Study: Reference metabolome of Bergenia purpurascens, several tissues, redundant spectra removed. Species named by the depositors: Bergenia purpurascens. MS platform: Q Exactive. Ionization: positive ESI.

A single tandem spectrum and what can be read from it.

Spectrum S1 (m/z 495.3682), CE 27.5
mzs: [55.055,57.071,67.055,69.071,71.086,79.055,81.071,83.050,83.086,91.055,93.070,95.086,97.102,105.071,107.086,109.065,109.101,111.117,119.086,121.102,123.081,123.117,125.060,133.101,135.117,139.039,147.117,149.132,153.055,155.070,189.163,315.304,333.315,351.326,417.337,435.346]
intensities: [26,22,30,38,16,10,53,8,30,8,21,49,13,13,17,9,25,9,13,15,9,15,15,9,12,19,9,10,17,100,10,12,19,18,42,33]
Ion formula probably C29H51O6+.
Assigned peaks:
  435.346 C27H47O4+ (C2H4O2 lost)
  417.337 C27H45O3+ (C2H6O3 lost)
  351.326 C23H43O2+ (C6H8O4 lost)
  333.315 C23H41O+ (C6H10O5 lost)
  315.304 C23H39+ (C6H12O6 lost)
  189.163 C14H21+
  155.070 C8H11O3+
  153.055 C8H9O3+
  149.132 C11H17+
  147.117 C11H15+
  139.039 C7H7O3+
  135.117 C10H15+
  133.101 C10H13+
  125.060 C7H9O2+
  123.117 C9H15+
  123.081 C8H11O+
  121.102 C9H13+
  119.086 C9H11+
  111.117 C8H15+
  109.101 C8H13+
  109.065 C7H9O+
  107.086 C8H11+
  105.071 C8H9+
  97.102 C7H13+
  95.086 C7H11+
  93.070 C7H9+
  91.055 C7H7+
  83.086 C6H11+
  83.050 C5H7O+
  81.071 C6H9+
  79.055 C6H7+
  71.086 C5H11+
  69.071 C5H9+
  67.055 C5H7+
  57.071 C4H9+
  55.055 C4H7+
